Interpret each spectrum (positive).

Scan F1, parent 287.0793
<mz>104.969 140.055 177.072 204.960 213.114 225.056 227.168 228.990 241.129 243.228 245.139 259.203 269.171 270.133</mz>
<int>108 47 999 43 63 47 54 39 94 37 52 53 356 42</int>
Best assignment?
Best ion formula, uncertain: C9H21O6P2+. Some main peaks are unassigned, so the spectrum may be mixed. Eluted at 83.1 min.

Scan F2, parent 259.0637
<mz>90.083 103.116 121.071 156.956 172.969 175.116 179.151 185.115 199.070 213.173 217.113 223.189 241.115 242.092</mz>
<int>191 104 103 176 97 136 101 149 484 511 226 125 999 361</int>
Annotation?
Unknown. Eluted at 77.0 min.

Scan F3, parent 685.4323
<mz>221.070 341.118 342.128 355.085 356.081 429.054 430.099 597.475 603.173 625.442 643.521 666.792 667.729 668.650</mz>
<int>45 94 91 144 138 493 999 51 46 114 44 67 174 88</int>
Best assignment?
The ion is C42H63NaO4P+. This ion alone may not settle the call. Eluted at 82.3 min.

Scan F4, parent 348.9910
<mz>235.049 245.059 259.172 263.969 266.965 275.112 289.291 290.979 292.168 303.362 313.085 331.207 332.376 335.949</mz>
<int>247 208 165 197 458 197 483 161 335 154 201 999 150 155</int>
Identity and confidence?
Not annotated. Eluted at 86.0 min.

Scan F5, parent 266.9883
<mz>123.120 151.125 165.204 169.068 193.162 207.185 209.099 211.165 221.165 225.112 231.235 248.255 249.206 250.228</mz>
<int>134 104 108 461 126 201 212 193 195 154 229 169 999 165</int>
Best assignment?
Reads as inorganic or metal-containing ion. A better scan would help confirm this. Estimated probability 0.78. Eluted at 75.6 min.

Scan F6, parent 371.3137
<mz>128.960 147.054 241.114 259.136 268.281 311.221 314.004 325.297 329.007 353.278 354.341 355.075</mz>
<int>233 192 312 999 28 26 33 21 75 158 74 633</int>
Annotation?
The ion is C22H43O4+. A better scan would help confirm this. Some main peaks are unassigned, so the spectrum may be mixed. Eluted at 75.6 min.

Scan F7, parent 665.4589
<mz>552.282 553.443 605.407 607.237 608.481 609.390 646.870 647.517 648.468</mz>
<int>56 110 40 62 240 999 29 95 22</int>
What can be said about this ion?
Best ion formula, uncertain: C42H64O4P+. The selected precursor is its M+2 isotope peak. Eluted at 81.4 min.

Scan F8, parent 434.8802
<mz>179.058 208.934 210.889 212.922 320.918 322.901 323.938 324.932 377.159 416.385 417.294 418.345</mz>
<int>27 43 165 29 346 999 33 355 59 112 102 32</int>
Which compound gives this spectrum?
Reads as inorganic or metal-containing ion. A better scan would help confirm this. Estimated probability 0.78. Eluted at 77.9 min.

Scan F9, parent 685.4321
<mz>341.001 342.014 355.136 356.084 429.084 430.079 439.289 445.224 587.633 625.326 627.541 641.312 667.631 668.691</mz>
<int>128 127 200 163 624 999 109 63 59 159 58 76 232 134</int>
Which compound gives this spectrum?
The ion is C42H63NaO4P+. This ion alone may not settle the call. Eluted at 90.1 min.

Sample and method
Species: Mus musculus
Mass spectrometer: LTQ Orbitrap Velos
Preparation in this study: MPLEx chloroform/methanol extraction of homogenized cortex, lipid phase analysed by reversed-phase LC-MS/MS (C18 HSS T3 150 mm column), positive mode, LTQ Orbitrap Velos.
This injection: time: 1 days; strain: C57BL/6J; method: LC-MS/MS lipidomics, positive mode, C18 150 mm; material: brain cortex; extract: MPLEx chloroform/methanol, lipid phase; treatment: West Nile virus E218A mutant
Data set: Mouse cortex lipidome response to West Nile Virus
Tags: omics, lipidomics, WNV
MassIVE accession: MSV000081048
